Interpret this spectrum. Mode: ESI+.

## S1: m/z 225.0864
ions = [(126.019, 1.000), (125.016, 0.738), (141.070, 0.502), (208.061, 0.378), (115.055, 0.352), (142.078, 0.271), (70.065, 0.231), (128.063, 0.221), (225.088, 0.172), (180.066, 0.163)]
Ion formula C12H15ClNO+; adduct and structure open. The selected precursor is its M+1 isotope peak. The spectrum may be mixed. Elutes at 100 s. Energy setting: 53.

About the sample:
Sample origin: Rattus norvegicus
MS platform: Thermo Q Exactive Orbitrap
Sample metadata: health: control (group housed); material: serum; time: 3 weeks treatment; treatment: vehicle (saline); group: Control; chromatography: HILIC; SeQuant ZIC-HILIC (150 x 2.1mm,5um)
Study: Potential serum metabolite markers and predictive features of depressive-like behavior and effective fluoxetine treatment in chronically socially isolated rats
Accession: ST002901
